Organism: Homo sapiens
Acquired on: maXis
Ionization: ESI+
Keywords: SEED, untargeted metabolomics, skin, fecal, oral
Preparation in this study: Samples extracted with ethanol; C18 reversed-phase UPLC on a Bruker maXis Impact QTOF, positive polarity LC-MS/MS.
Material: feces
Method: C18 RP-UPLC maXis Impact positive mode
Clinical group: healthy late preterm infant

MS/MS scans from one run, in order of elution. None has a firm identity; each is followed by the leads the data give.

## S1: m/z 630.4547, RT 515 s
top: 117.0931 [C6H13O2+] / 447.3013 [C23H43O8+] / 175.1356. high: 389.2560 / 505.3439 [C26H49O9+] / 563.3849 / 313.2020 / 331.2126 / 621.4294. mid: 233.1779 / 157.1249 [C9H17O2+] / 115.0787 / 255.1604 / 627.4333 / 371.2436 [C18H36NaO6+] / 108.0878 / 186.1256 / 506.3434.
ID: Ion formula probably C32H65NNaO9+. This ion alone may not settle the call. Estimated probability 0.84.

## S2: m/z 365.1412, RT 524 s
top: 365.1412 [C22H21O5+ (precursor)]. high: 159.1189 [C12H15+] / 145.1039 / 147.1197. mid: 133.1025 [C10H13+] / 81.0718 [C6H9+] / 95.0870 [C7H11+] / 199.1531 / 157.1030 [C12H13+] / 161.1328 / 131.0884 / 173.1350 / 105.0718 [C8H9+]. low: 213.1676 / 119.0868 [C9H11+] / 219.2143 / 107.0880 / 185.1337 [C14H17+].
ID: Ion formula probably C22H21O5+. Estimated probability 0.68.

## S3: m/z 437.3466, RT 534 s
top: 437.3472 [C30H45O2+ (precursor)]. low: 287.2415 [C20H31O+] / 419.3416 / 137.1364 / 189.1654 [C14H21+] / 135.1185 [C10H15+] / 235.1698 [C15H23O2+] / 231.1778 [C16H23O+] / 121.1024 [C9H13+] / 149.0967 [C10H13O+] / 233.1940 / 149.1326 [C11H17+] / 177.1628 [C13H21+] / 423.3677 / 107.0880 / 109.1020 [C8H13+] / 187.1499 [C14H19+] / 215.1808 [C16H23+].
ID: The ion is C30H45O2+. Class: Prenol lipids. This scan alone may not settle the call. Estimated probability 0.91.

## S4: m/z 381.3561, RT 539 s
top: 145.1025 [C11H13+] / 159.1198 / 381.3559 [C28H45+ (precursor)]. high: 147.1192 [C11H15+] / 133.1028 [C10H13+] / 173.1340 [C13H17+]. mid: 131.0871 [C10H11+] / 109.1034 [C8H13+] / 157.1038 [C12H13+] / 105.0712 [C8H9+] / 95.0885 / 107.0866 [C8H11+] / 199.1507 [C15H19+] / 121.1043 / 119.0877 [C9H11+] / 93.0724 / 81.0727 / 161.1342 [C12H17+].
ID: Ion C28H45+, likely [M+H-2H2O]+ of C28H48O2; structure open. Estimated probability 0.72.

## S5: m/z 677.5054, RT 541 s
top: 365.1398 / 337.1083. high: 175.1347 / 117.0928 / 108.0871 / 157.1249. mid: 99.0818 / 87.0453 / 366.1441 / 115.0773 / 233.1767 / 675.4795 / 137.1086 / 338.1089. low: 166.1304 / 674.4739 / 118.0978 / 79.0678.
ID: Ion formula probably C37H70N2NaO7+. This scan alone may not settle the call.

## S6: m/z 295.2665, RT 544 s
top: 95.0873 [C7H11+]. high: 109.1037 / 97.1034 [C7H13+] / 147.1185 [C11H15+] / 93.0715 [C7H9+] / 135.1187 [C10H15+] / 105.0712 [C8H9+] / 133.1026 [C10H13+] / 161.1335 [C12H17+] / 121.1028 [C9H13+] / 81.0725 / 123.1169 [C9H15+] / 119.0869 [C9H11+] / 107.0871 [C8H11+]. mid: 97.0658 [C6H9O+] / 137.1371 / 69.0731 / 83.0872 [C6H11+].
ID: Ion formula probably C19H35O2+. Estimated probability 0.78.

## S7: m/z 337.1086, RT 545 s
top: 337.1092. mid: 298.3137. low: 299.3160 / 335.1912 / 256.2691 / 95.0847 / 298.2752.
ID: Ion formula probably C18H18NaO5+. This scan alone may not settle the call.

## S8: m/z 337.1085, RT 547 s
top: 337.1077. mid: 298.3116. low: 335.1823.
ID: Ion formula probably C18H18NaO5+. This scan alone may not settle the call.

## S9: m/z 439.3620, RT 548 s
top: 439.3628 [C30H47O2+ (precursor)]. low: 121.1031 [C9H13+] / 233.1921 [C16H25O+] / 95.0882 / 301.2217 / 123.1188 [C9H15+] / 109.1019 [C8H13+] / 135.1181 [C10H15+] / 255.2361 / 421.3566 / 119.0876 [C9H11+] / 287.2421 / 149.0645 / 137.1342 [C10H17+] / 233.1567 [C15H21O2+] / 81.0709 [C6H9+] / 191.1838 / 149.1034.
ID: Ion formula probably C30H47O2+. This scan alone may not settle the call. Estimated probability 0.89.

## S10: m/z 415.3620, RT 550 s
top: 415.3615 [C28H47O2+ (precursor)]. high: 397.3508 [C28H45O+ loss of H2O]. mid: 379.3426 / 95.0859 [C7H11+] / 175.1131 [C12H15O+] / 157.1031 [C12H13+] / 159.1168 [C12H15+]. low: 135.1199 / 97.1038 / 398.3545 / 81.0721 [C6H9+] / 133.1045 / 163.1139 [C11H15O+] / 233.2301 [C17H29+] / 137.1373 / 253.1994 / 173.1313 [C13H17+] / 289.2534 [C20H33O+].
ID: Ion C28H47O2+, likely [M+H]+ of C28H46O2; structure open. Class: Steroids and steroid derivatives. This scan alone may not settle the call. Estimated probability 0.72.
Structure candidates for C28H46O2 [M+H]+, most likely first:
- 0.15 CC(C)C(C)CCC(C)C1CCC2C3C(C=O)=C4CC(O)CCC4(C)C3CCC12C
- 0.11 7-Ketocampesterol, CC(C)C(C)CCC(C)C1CCC2C3C(=O)C=C4CC(O)CCC4(C)C3CCC12C
- 0.08 CCC(CCCC1CCC2C3C(=O)C=C4CC(O)CCC4(C)C3CCC12C)C(C)C
- 0.05 CC(CCCC(C)(C)C)C1CCC2C3C(=O)C=C4CC(O)CCC4(C)C3CCC12C
- 0.04 C=C1C(=CC=C2CCCC3(C)C2CCC3C(C)CCC(C)C(C)C)CC(O)CC1O
- 0.57 something else

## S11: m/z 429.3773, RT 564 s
top: 429.3772 [C29H49O2+ (precursor)]. mid: 411.3667 [C29H47O+ loss of H2O] / 175.1133 [C12H15O+]. low: 393.3556 [C29H45+ loss of 2 H2O] / 95.0870 [C7H11+] / 159.1185 [C12H15+] / 412.3701 / 157.1029 [C12H13+] / 133.1028 [C10H13+] / 147.1191 [C11H15+] / 135.1180 [C10H15+] / 145.1019 [C11H13+] / 163.1128 [C11H15O+] / 123.1181 [C9H15+] / 107.0867 [C8H11+] / 173.1348 [C13H17+] / 109.1027 [C8H13+] / 189.1304 [C13H17O+].
ID: Tentatively CCC(CCC(C)C1CCC2C3C(=O)C=C4CC(O)CCC4(C)C3CCC12C)C(C)C or a related isomer (C29H48O2, [M+H]+). Class: Steroids and steroid derivatives. Estimated probability 0.51.
Structure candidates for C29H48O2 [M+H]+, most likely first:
- 0.35 CCC(CCC(C)C1CCC2C3C(=O)C=C4CC(O)CCC4(C)C3CCC12C)C(C)C
- 0.07 CCC(CCC(C)C1CCC2C3C(C=O)=C4CC(O)CCC4(C)C3CCC12C)C(C)C
- 0.05 Stigmastane-3,6-dione, CCC(CCC(C)C1CCC2C3CC(=O)C4CC(=O)CCC4(C)C3CCC12C)C(C)C
- 0.53 something else

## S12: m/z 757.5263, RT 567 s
top: 757.5273 [C42H75N2NaO6P+ (precursor)]. mid: 184.0749. low: 505.3391 / 447.2969 / 389.2548 / 563.3812 / 117.0930 [C6H13O2+] / 621.4245 / 679.4695 / 175.1347 / 186.1259 [C11H17NNa+] / 157.1041 / 737.5084 / 233.1772 / 622.4244 / 564.3872 / 115.0765 [C6H11O2+] / 448.3014.
ID: Ion formula probably C42H75N2NaO6P+. This ion alone may not settle the call. Estimated probability 0.89.

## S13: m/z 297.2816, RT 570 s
top: 135.1174 [C10H15+] / 97.0647 [C6H9O+] / 95.0860 [C7H11+] / 109.1030 [C8H13+] / 121.1017 [C9H13+]. high: 83.0885 / 93.0711 [C7H9+] / 107.0847 [C8H11+] / 97.1031 [C7H13+] / 139.1145 / 191.1797 / 69.0730 / 149.1334 [C11H17+] / 295.2805 / 118.9702 / 265.2546 [C18H33O+ loss of CH4O]. mid: 163.1495 [C12H19+] / 111.1185 [C8H15+].
ID: A weak lead: FA 18:1 methyl ester, C19H36O2, [M+H]+. This scan alone may not settle the call. Estimated probability 0.52.

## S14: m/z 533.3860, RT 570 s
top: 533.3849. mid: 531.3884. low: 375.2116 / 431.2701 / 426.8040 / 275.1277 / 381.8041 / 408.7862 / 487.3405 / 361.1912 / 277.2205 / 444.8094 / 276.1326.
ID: Ion formula probably C30H54NaO6+. This ion alone may not settle the call.

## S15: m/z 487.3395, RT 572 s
top: 375.2109 [C22H32O3P+]. high: 319.1494 [C18H24O3P+]. mid: 431.2730 [C26H40O3P+ loss of C4H8] / 376.2129 / 263.0884 / 320.1510. low: 485.3754 / 432.2817 / 326.2870 / 377.2218.
ID: Ion C30H48O3P+, likely [M+H]+ of C30H47O3P; structure open. Class: Benzene and substituted derivatives. Estimated probability 0.82.
Structure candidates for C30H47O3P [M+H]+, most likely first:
- 0.13 CCP(=O)(Oc1ccc(C(C)(C)C)cc1C(C)(C)C)Oc1ccc(C(C)(C)C)cc1C(C)(C)C (in silico)
- 0.06 bis(2,4-ditert-butylphenyl) ethyl phosphite, CCOP(Oc1ccc(C(C)(C)C)cc1C(C)(C)C)Oc1ccc(C(C)(C)C)cc1C(C)(C)C
- 0.04 bis(2,4-ditert-butyl-6-methylphenyl) hydrogen phosphite, Cc1cc(C(C)(C)C)cc(C(C)(C)C)c1OP(O)Oc1c(C)cc(C(C)(C)C)cc1C(C)(C)C
- 0.77 something else

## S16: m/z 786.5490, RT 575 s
top: 786.5490 [C44H78NNaO7P+ (precursor)]. low: 447.2999 / 117.0930 [C6H13O2+] / 505.3390 / 184.0754 / 563.3826 / 389.2541 / 621.4250 / 679.4659 / 175.1340 [C9H19O3+] / 186.1257 [C11H17NNa+] / 157.1059 / 337.1068 / 471.3121 / 737.5103 / 233.1765 [C12H25O4+] / 738.5165 [C43H74NNaO5P+ loss of CH4O2] / 680.4719.
ID: A weak lead: PC O-36:6, C44H78NO7P, [M+Na]+. This ion alone may not settle the call. Estimated probability 0.57.

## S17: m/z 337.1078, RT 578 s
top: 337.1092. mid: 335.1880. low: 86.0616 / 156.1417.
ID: Ion formula probably C18H18NaO5+. This scan alone may not settle the call.

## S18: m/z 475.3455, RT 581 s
top: 149.0616 [C9H9O2+] / 309.2819 [C20H37O2+]. mid: 310.2837 / 105.0343 [C7H5O+] / 150.0655. low: 473.3518 / 311.2863 / 121.1026 / 99.0468 / 135.1181 / 81.0724 / 97.1029 / 83.0799 / 123.1163 / 309.2008.
ID: Tentatively 2-[2-[(Z)-octadec-9-enoyl]oxyethoxy]ethyl benzoate, CCCCCCCCC=CCCCCCCCC(=O)OCCOCCOC(=O)c1ccccc1 or a related isomer (C29H46O5, [M+H]+). Class: Benzene and substituted derivatives. Estimated probability 0.53.
Structure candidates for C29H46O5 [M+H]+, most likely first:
- 0.53 2-[2-[(Z)-octadec-9-enoyl]oxyethoxy]ethyl benzoate, CCCCCCCCC=CCCCCCCCC(=O)OCCOCCOC(=O)c1ccccc1
- 0.47 something else

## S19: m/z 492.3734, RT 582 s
top: 309.2826 [C20H37O2+] / 149.0604 [C9H9O2+]. mid: 310.2854 / 105.0345 [C7H5O+]. low: 150.0652 / 318.7905 / 426.7997 / 381.8103.
ID: Tentatively 2-[2-[(Z)-octadec-9-enoyl]oxyethoxy]ethyl benzoate, CCCCCCCCC=CCCCCCCCC(=O)OCCOCCOC(=O)c1ccccc1 or a related isomer (C29H46O5, [M+NH4]+). Class: Benzene and substituted derivatives. Estimated probability 0.70.
Structure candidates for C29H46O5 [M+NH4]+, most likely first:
- 0.70 2-[2-[(Z)-octadec-9-enoyl]oxyethoxy]ethyl benzoate, CCCCCCCCC=CCCCCCCCC(=O)OCCOCCOC(=O)c1ccccc1
- 0.30 something else

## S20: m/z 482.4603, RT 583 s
top: 264.2707 [C18H34N+]. high: 236.2386 [C16H30N+]. mid: 265.2732 / 282.2809 [C18H36NO+] / 252.2710 [C17H34N+]. low: 237.2431 / 254.2493 [C16H32NO+] / 224.2382 [C15H30N+] / 283.2862 / 253.2729 / 464.4532 / 266.2763 / 480.5548 / 200.2014 / 434.4404 / 93.0715 / 228.2332.
ID: Likely the lipid Cer 30:1;O2 (C30H59NO3, [M+H]+). Estimated probability 0.74.

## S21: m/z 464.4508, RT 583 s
top: 264.2708 [C18H34N+]. high: 236.2392 [C16H30N+]. mid: 265.2740 / 282.2811 [C18H36NO+] / 252.2727 [C17H34N+]. low: 237.2401 / 224.2397 [C15H30N+] / 254.2497 [C16H32NO+] / 462.3578 / 283.2873 / 200.2094 / 264.2189 / 95.0878 / 109.1030 / 82.0670 / 264.1889.
ID: A weak lead: Cer 30:1;O2, C30H59NO3, [M+H-H2O]+. Estimated probability 0.62.

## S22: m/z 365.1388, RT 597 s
top: 365.1382 [C20H22NaO5+ (precursor)]. mid: 147.1195. low: 161.1346 [C12H17+] / 95.0862 [C7H11+] / 243.1023 / 135.1195 / 121.1025 [C9H13+] / 363.2195 / 175.1461 / 107.0870 [C8H11+] / 93.0705 [C7H9+] / 203.0267 / 133.1017 [C10H13+] / 131.0036 / 201.1640 / 159.1176 [C12H15+] / 145.1025 [C11H13+] / 109.1011.
ID: Ion formula probably C20H22NaO5+. Estimated probability 0.71.
Structure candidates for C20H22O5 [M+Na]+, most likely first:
- 0.14 Di(propylene glycol) dibenzoate, CC(COCC(C)OC(=O)c1ccccc1)OC(=O)c1ccccc1
- 0.04 (5-benzoyloxy-3-hydroxy-3-methylpentyl) benzoate, CC(O)(CCOC(=O)c1ccccc1)CCOC(=O)c1ccccc1
- 0.82 something else

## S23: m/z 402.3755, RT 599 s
top: 402.3753 [C27H48NO+ (precursor)] / 150.0923 [C9H12NO+]. mid: 132.0815 [C9H10N+]. low: 400.3182 / 151.0972 / 133.0753 / 119.0869 [C9H11+] / 105.0706 [C8H9+] / 399.3115 / 163.0755 / 107.0872 / 123.0777.
ID: Ion C27H48NO+, likely [M+H]+ of C27H47NO; structure open. This scan alone may not settle the call. Estimated probability 0.71.
Structure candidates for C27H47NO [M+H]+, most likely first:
- 0.11 N-octadecyl-3-phenylpropanamide, CCCCCCCCCCCCCCCCCCNC(=O)CCc1ccccc1
- 0.07 CCCCCCCCCCCCCCCCCCNC(=O)c1ccc(CC)cc1 (in silico)
- 0.82 something else

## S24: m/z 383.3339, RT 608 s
top: 383.3330 [C27H43O+ (precursor)]. high: 177.1306 / 130.1240 / 149.0961 [C10H13O+]. mid: 149.1334 [C11H17+] / 95.0858 [C7H11+] / 123.0810 [C8H11O+] / 133.0999 [C10H13+] / 158.1550 / 81.0734 / 157.1019 [C12H13+] / 161.1351 [C12H17+] / 159.1173 [C12H15+] / 215.1486 / 105.0686 [C8H9+] / 119.0848 [C9H11+] / 135.1181 [C10H15+] / 123.1199.
ID: Ion C27H43O+, likely [M+H]+ of C27H42O; structure open. Class: Steroids and steroid derivatives. This scan alone may not settle the call. Estimated probability 0.70.
Structure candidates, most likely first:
- 0.13 alfacalcidol, C=C1C(=CC=C2CCCC3(C)C2CCC3C(C)CCCC(C)C)CC(O)CC1O as [M+H-H2O]+
- 0.12 7alpha,25-dihydroxycholesterol, CC(CCCC(C)(C)O)C1CCC2C3C(O)C=C4CC(O)CCC4(C)C3CCC12C as [M+H-2H2O]+
- 0.09 cholest-5-ene-3beta,7alpha,26-triol, CC(CO)CCCC(C)C1CCC2C3C(O)C=C4CC(O)CCC4(C)C3CCC12C as [M+H-2H2O]+
- 0.05 4beta,7alpha-dihydroxycholesterol, CC(C)CCCC(C)C1CCC2C3C(O)C=C4C(O)C(O)CCC4(C)C3CCC12C as [M+H-2H2O]+
- 0.04 7-Oxocholesterol, CC(C)CCCC(C)C1CCC2C3C(=O)C=C4CC(O)CCC4(C)C3CCC12C as [M+H-H2O]+
- 0.57 something else

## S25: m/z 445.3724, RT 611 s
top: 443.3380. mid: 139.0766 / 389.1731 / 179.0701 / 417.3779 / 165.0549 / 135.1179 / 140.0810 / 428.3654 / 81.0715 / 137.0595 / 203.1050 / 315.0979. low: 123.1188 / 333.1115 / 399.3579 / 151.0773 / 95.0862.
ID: Ion formula probably C29H49O3+. This scan alone may not settle the call.
